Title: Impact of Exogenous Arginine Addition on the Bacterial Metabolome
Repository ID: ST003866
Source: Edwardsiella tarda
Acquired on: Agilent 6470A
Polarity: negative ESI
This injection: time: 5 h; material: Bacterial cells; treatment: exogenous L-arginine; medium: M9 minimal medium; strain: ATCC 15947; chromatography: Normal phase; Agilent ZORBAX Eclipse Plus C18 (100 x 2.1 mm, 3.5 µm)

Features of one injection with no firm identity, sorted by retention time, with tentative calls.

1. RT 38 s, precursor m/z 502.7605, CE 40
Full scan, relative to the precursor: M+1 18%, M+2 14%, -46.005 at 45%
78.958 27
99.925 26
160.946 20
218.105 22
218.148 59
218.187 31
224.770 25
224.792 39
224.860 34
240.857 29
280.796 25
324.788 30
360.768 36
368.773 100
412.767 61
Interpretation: Reads as inorganic or metal-containing ion.

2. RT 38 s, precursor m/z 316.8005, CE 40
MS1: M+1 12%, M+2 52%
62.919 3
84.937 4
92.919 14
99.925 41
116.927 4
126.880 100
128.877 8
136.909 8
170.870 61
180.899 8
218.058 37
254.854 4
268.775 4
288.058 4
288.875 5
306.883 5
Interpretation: Reads as inorganic or metal-containing ion.

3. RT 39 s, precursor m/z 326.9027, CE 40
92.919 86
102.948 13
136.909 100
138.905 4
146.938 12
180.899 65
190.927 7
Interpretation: Reads as inorganic or metal-containing ion. The spectrum may be mixed.

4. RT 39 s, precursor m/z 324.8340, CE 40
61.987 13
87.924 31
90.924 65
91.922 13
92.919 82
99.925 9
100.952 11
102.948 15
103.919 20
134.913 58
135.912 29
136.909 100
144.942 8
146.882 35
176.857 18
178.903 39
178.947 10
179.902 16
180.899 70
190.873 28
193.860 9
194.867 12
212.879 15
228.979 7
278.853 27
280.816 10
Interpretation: Reads as inorganic or metal-containing ion.

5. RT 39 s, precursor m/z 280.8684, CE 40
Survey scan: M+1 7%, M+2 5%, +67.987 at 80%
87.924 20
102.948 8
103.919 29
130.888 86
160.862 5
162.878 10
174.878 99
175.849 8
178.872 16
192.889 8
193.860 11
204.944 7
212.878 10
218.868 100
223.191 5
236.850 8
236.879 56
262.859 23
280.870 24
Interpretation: Reads as inorganic or metal-containing ion.

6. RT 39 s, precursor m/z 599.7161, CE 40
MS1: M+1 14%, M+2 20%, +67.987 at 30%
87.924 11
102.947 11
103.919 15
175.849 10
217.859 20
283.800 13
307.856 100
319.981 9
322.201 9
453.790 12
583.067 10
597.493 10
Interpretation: Reads as inorganic or metal-containing ion.

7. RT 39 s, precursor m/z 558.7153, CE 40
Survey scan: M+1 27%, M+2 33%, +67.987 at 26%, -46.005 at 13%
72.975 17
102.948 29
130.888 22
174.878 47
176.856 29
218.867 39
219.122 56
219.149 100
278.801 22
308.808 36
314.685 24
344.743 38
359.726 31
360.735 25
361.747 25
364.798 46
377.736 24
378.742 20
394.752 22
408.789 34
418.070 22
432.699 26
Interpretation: Reads as inorganic or metal-containing ion.

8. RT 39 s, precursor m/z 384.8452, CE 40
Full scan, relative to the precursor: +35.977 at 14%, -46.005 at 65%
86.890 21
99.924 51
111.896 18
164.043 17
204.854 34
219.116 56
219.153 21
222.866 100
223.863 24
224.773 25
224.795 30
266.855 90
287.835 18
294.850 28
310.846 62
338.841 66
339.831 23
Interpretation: Reads as inorganic or metal-containing ion.

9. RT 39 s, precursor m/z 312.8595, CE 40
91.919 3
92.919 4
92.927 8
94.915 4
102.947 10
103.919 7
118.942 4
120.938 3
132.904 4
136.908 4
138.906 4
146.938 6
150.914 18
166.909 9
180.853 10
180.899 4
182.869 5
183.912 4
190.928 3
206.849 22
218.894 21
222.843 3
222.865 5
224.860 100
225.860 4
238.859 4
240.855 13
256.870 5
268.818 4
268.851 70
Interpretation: Reads as inorganic or metal-containing ion. The spectrum may be mixed.

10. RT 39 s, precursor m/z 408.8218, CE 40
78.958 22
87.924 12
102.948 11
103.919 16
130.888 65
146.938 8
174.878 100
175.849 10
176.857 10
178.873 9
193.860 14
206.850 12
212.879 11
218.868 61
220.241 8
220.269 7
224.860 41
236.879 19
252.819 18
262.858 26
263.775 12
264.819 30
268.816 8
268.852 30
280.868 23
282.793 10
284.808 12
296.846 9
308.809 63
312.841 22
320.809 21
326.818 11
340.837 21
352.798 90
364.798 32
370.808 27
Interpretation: Reads as inorganic or metal-containing ion. The spectrum may be mixed.

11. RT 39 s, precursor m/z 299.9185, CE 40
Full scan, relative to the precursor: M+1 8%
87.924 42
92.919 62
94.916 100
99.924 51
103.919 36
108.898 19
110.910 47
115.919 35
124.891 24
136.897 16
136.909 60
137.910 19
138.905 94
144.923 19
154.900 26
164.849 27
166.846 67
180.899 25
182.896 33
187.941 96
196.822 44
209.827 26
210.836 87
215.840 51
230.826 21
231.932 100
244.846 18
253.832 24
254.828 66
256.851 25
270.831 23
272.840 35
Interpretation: Reads as inorganic or metal-containing ion.

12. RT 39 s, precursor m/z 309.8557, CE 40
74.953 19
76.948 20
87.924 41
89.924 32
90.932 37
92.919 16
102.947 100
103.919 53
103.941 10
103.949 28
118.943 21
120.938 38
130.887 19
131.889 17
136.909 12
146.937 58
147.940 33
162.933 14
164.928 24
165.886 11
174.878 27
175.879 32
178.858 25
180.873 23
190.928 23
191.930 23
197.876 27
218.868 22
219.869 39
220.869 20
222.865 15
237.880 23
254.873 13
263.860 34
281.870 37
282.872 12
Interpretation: Reads as inorganic or metal-containing ion. The spectrum may be mixed.

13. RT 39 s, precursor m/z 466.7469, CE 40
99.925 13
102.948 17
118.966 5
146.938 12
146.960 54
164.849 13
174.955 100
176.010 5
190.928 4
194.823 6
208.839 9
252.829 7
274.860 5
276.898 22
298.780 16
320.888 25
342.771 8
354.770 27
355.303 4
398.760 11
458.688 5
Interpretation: Reads as inorganic or metal-containing ion. The spectrum may be mixed.

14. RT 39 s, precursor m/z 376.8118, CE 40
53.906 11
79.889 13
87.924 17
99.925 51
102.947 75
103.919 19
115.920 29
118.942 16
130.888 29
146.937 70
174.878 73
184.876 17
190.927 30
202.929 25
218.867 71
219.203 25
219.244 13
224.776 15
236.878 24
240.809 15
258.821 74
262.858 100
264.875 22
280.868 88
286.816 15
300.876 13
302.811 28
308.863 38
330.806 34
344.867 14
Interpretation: Reads as inorganic or metal-containing ion. The spectrum may be mixed.

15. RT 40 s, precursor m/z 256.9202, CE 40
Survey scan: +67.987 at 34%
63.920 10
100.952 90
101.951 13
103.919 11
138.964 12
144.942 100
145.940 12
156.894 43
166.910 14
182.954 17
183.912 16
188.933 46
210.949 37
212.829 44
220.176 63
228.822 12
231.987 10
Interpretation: Reads as inorganic or metal-containing ion.
